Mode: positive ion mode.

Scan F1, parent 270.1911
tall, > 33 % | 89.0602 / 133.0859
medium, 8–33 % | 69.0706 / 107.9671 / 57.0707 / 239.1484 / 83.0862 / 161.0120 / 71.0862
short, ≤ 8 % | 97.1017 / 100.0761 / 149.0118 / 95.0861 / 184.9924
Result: [M+NH4]+ of C11H24O6; a weak lead is 2,5,8,11,14-Pentaoxahexadecan-16-ol, COCCOCCOCCOCCOCCO or something close to it. Likely class: Organooxygen compounds. RT 10.3 min.
Chance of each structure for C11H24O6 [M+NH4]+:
  2,5,8,11,14-Pentaoxahexadecan-16-ol, COCCOCCOCCOCCOCCO, p=0.29
  none of these, p=0.71

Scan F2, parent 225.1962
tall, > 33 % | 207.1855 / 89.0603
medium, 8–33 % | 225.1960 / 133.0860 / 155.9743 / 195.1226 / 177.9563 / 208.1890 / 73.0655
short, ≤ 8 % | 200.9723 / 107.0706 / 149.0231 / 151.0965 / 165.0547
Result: Mass differences fit H2O to 207.1855. Likely formula C13H24N2O ([M+H]+, ion C13H25N2O+). RT 10.7 min.

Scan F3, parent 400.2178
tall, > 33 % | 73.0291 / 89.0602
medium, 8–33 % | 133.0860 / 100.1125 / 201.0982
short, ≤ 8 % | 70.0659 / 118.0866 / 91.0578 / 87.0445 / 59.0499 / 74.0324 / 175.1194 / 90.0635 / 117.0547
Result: Tentative composition C16H34NO10+. RT 10.8 min.
Chance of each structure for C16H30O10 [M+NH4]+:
  O=C(O)CCOCCOCCOCCOCCOCCOCCC(=O)O, p=0.38
  O=COCCOCCOCCOCCOCCOCCOCCOC=O (in silico), p=0.03
  none of these, p=0.59

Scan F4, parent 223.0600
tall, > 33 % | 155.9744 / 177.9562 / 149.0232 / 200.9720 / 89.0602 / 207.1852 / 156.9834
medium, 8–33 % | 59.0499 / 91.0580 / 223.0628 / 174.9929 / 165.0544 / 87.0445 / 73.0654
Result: Tentative composition C11H11O5+. Some main peaks are unassigned, so the spectrum may be mixed. RT 10.6 min.

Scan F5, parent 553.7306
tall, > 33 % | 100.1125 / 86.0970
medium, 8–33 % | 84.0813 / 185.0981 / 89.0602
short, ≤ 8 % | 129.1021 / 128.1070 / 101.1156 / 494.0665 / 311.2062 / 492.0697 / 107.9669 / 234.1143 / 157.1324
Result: Low-mass fragments fit 100.1125 C6H14N+, 86.0970 C5H12N+, 84.0813 C5H10N+. Often a marker: 86.0970 (leucine or isoleucine immonium), 84.0813 (lysine or pipecolate immonium); isomers are possible. No formula scored well. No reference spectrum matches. RT 10.7 min.

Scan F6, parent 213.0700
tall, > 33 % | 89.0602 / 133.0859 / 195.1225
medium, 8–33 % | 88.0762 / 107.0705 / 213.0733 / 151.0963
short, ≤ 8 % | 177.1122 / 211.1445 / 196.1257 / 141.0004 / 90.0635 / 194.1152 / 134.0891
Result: Low-mass fragments fit 88.0762 C4H10NO+. No formula scored well. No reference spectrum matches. RT 10.3 min.

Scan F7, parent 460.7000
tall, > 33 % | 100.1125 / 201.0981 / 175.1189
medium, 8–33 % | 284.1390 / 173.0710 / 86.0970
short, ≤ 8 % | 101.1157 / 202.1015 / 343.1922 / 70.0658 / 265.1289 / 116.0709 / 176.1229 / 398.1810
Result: Low-mass fragments fit 100.1125 C6H14N+, 86.0970 C5H12N+. No formula scored well. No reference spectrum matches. RT 10.9 min.

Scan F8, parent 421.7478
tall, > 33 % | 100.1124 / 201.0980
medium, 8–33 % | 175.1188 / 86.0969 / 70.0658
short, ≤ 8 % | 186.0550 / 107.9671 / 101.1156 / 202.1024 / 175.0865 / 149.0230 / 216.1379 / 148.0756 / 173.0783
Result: Low-mass fragments fit 100.1124 C6H14N+, 86.0969 C5H12N+, 70.0658 C4H8N+. No formula scored well. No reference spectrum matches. RT 10.8 min.

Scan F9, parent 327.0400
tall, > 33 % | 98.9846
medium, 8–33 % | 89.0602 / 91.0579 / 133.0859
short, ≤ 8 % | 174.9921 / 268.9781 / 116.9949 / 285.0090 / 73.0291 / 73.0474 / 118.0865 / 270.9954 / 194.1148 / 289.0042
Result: Low-mass fragments fit 133.0859 C6H13O3+, 89.0602 C4H9O2+. Often a marker: 89.0602 (polyethylene glycol unit); isomers are possible. No formula scored well. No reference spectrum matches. RT 10.4 min.

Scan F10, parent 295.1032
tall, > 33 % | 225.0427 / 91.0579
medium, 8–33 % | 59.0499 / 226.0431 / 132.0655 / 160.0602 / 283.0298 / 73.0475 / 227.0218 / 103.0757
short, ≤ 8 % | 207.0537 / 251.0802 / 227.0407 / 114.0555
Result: Low-mass fragments fit 132.0655 C5H10NO3+, 103.0757 C5H11O2+, 59.0499 C3H7O+. No formula scored well. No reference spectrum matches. RT 10.5 min.

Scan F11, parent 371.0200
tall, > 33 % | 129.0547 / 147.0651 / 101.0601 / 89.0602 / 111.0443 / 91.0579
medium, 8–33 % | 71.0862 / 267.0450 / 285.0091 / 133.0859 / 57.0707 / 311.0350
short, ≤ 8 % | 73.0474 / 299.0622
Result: Low-mass fragments fit 129.0547 C6H9O3+, 101.0601 C5H9O2+, 89.0602 C4H9O2+. Often a marker: 89.0602 (polyethylene glycol unit); isomers are possible. No formula scored well. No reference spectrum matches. RT 10.2 min.

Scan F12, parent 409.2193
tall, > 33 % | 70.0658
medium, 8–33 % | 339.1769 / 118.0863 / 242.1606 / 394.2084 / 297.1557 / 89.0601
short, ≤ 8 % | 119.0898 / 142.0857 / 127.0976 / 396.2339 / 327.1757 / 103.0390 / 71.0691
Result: Low-mass fragments fit 118.0863 C5H12NO2+, 89.0601 C4H9O2+, 70.0658 C4H8N+. Often a marker: 70.0658 (proline immonium); isomers are possible. No formula scored well. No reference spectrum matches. RT 10.1 min.

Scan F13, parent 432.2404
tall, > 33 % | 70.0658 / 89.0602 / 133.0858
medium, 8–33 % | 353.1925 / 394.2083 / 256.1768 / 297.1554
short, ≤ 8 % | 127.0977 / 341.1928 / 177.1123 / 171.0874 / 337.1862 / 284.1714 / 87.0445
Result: Low-mass fragments fit 127.0977 C5H11N4+, 89.0602 C4H9O2+, 70.0658 C4H8N+. Often a marker: 89.0602 (polyethylene glycol unit), 70.0658 (proline immonium); isomers are possible. No formula scored well. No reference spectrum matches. RT 10.4 min.

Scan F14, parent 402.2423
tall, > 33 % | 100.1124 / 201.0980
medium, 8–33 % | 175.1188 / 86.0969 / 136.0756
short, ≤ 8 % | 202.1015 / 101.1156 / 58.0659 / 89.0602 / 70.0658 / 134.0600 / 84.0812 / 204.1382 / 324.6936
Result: Low-mass fragments fit 100.1124 C6H14N+, 86.0969 C5H12N+. No formula scored well. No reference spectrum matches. RT 10.7 min.

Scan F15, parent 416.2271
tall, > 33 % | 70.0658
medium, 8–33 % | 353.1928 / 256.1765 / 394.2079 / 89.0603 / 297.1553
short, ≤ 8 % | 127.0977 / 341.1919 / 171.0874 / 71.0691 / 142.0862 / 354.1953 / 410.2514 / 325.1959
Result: Tentative composition C20H34NO8+. This spectrum alone may not be enough to confirm it. RT 10.4 min.

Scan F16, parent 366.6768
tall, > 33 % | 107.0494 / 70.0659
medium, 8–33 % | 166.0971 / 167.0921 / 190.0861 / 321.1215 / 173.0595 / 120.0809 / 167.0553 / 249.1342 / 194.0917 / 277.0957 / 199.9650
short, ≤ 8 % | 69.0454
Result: Low-mass fragments fit 120.0809 C8H10N+, 107.0494 C7H7O+, 70.0659 C4H8N+. Often a marker: 70.0659 (proline immonium); isomers are possible. No formula scored well. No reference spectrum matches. RT 10.1 min.

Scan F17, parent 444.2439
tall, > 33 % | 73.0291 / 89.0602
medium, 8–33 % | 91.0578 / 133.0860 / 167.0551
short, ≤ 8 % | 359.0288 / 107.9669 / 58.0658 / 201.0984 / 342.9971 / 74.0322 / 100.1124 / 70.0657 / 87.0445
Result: Likely formula C18H34O11 ([M+NH4]+, ion C18H38NO11+). Likely class: Carboxylic acids and derivatives. RT 10.9 min.
Chance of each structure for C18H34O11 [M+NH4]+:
  O=C(O)CCOCCOCCOCCOCCOCCOCCOCCC(=O)O, p=0.15
  O=COCCOCCOCCOCCOCCOCCOCCOCCOC=O (in silico), p=0.14
  none of these, p=0.71

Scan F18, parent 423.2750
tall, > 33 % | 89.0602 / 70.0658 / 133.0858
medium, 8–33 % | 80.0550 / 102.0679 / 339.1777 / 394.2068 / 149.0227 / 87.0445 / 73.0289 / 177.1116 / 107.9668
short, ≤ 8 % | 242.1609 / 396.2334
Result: Low-mass fragments fit 89.0602 C4H9O2+, 87.0445 C4H7O2+, 70.0658 C4H8N+. Often a marker: 89.0602 (polyethylene glycol unit), 70.0658 (proline immonium); isomers are possible. No formula scored well. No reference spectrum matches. RT 10.1 min.

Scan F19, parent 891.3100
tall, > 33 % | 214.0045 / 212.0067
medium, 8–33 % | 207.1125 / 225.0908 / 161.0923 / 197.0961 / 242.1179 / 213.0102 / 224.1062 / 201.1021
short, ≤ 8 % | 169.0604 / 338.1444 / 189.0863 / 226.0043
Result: Low-mass fragments fit 161.0923 C6H13N2O3+. No formula scored well. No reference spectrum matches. RT 10.4 min.

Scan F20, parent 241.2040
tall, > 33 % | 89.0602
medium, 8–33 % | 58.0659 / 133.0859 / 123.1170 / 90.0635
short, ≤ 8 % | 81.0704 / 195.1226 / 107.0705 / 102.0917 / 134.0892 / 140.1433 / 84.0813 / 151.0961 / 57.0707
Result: No formula scored well. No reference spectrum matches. RT 10.2 min.

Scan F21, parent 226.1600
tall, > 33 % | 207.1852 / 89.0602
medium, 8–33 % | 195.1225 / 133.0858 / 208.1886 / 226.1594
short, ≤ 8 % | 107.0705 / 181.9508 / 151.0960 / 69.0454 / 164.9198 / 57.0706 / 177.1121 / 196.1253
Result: No formula scored well. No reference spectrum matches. RT 10.4 min.

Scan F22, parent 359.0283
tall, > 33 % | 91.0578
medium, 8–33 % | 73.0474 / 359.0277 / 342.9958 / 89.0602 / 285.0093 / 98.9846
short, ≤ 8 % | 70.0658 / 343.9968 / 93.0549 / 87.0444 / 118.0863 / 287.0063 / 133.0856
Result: Low-mass fragments fit 93.0549 C3H9O3+, 89.0602 C4H9O2+, 70.0658 C4H8N+. No formula scored well. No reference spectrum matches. RT 10.3 min.

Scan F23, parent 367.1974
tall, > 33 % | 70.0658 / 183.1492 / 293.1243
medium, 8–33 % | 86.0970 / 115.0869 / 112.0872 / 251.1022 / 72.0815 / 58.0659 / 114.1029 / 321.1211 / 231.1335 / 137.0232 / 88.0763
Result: Low-mass fragments fit 115.0869 C5H11N2O+, 86.0970 C5H12N+, 70.0658 C4H8N+. Often a marker: 86.0970 (leucine or isoleucine immonium), 70.0658 (proline immonium); isomers are possible. No formula scored well. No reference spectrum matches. RT 10.5 min.

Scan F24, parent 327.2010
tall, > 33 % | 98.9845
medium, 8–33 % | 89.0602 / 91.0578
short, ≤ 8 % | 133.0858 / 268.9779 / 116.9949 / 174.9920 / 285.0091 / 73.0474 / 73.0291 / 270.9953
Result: Tentative composition C14H31O8+. This spectrum alone may not be enough to confirm it. Some main peaks are unassigned, so the spectrum may be mixed. RT 10.2 min.

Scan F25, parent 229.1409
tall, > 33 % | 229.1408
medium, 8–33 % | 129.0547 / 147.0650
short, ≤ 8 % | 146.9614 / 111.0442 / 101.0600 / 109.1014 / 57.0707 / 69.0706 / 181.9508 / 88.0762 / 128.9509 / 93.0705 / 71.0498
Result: Tentative composition C10H22NaO4+. This spectrum alone may not be enough to confirm it. RT 10.6 min.

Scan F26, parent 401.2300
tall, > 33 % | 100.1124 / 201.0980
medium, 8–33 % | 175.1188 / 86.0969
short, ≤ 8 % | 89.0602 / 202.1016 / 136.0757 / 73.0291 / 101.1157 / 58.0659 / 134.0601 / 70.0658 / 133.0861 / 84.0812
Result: Low-mass fragments fit 100.1124 C6H14N+, 89.0602 C4H9O2+, 86.0969 C5H12N+. No formula scored well. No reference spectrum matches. RT 10.7 min.

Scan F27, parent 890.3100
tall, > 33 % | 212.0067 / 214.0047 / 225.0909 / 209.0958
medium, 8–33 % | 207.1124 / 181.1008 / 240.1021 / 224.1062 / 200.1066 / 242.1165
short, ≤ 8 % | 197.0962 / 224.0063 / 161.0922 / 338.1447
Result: Low-mass fragments fit 161.0922 C6H13N2O3+. No formula scored well. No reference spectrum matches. RT 10.9 min.

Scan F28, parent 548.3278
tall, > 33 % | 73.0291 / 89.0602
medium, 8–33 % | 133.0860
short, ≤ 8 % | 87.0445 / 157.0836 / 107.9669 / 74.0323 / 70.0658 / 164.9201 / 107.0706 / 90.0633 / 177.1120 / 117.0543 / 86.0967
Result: Likely formula C23H46O13 ([M+NH4]+, ion C23H50NO13+). Likely class: Carboxylic acids and derivatives. RT 10.2 min.
Chance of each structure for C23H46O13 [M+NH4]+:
  O=COCCOCCOCCOCCOCCOCCOCCOCCOCCOCCOCCO (in silico), p=0.20
  none of these, p=0.80

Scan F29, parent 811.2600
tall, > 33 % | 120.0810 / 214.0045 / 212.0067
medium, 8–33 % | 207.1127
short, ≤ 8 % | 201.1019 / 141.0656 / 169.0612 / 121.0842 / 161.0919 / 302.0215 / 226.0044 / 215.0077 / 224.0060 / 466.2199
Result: Low-mass fragments fit 169.0612 C7H9N2O3+, 120.0810 C8H10N+. Often a marker: 120.0810 (phenylalanine immonium); isomers are possible. No formula scored well. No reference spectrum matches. RT 10.6 min.

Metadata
Species: Theonella swinhoei
MS platform: Q Exactive
Preparation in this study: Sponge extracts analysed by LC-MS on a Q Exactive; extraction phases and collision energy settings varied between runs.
Dataset: Theonella swinhoei (white chemotype)
Repository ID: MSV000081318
